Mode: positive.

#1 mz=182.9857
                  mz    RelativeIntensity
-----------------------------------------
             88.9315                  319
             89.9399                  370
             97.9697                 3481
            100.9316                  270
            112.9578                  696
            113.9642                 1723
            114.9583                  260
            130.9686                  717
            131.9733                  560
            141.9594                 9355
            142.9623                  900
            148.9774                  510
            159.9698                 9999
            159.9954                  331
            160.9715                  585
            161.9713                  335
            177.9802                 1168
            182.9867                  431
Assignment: Reads as inorganic or metal-containing ion. Confidence 0.80. RT = 0.8 min

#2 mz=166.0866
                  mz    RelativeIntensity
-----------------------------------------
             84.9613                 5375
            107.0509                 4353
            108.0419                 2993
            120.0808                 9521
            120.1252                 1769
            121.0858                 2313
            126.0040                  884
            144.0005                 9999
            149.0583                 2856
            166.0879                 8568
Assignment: Precursor loses CH2O2 to 120.0808. Fragments with one fitting formula: 120.0808 C8H10N+. No formula scored well. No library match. RT = 0.8 min

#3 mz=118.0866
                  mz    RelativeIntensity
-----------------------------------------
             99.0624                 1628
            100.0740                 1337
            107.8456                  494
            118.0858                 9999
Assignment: Tentative composition C5H12NO2+. A better scan would help confirm this. RT = 0.8 min

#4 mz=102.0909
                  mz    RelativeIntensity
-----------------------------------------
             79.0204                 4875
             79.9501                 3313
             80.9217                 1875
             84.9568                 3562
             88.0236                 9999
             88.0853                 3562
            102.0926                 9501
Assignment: Tentative composition C5H12NO+. A better scan would help confirm this. Much of the strong signal is not assigned to this ion. RT = 1.0 min

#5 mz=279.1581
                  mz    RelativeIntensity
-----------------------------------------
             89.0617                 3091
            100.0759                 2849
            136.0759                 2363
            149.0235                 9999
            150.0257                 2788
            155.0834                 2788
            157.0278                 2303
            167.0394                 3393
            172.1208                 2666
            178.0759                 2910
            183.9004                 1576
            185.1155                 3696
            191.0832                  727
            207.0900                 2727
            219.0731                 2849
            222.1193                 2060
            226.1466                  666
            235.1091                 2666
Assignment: Tentative composition C16H23O4+. A better scan would help confirm this. Much of the strong signal is not assigned to this ion. RT = 1.1 min

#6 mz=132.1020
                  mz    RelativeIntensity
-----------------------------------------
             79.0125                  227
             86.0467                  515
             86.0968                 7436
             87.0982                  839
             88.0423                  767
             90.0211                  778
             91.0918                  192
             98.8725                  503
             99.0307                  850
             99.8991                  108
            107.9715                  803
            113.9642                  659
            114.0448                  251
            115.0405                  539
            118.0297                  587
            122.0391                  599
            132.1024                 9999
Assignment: Ion C6H14NO2+, likely [M+H]+ of C6H13NO2; structure open. Class: Carboxylic acids and derivatives. A better scan would help confirm this. Confidence 0.89. RT = 1.1 min.
Structure candidates for C6H13NO2 [M+H]+, most likely first: Leucine, CC(C)CC(N)C(=O)O: 0.16 | Isoleucine, CCC(C)C(N)C(=O)O: 0.04 | not listed: 0.80
Fragment ions: 132.1024 precursor | 86.0968 C5H12N+ (CH2O2 lost)

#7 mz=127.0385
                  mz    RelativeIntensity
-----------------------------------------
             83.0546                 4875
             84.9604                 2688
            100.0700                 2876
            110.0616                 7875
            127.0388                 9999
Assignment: Tentative composition C6H7O3+. A better scan would help confirm this. RT = 1.3 min

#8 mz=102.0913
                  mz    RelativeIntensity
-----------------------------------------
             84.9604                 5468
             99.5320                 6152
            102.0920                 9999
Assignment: Tentative composition C5H12NO+. A better scan would help confirm this. RT = 1.3 min

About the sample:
Organism: Homo sapiens
MS platform: maXis
Sample: treatment: common beauty products applied; clinical group: healthy; material: skin swab, Armpit; method: C18 positive ESI, maXis Q-TOF; time: week 4
Dataset: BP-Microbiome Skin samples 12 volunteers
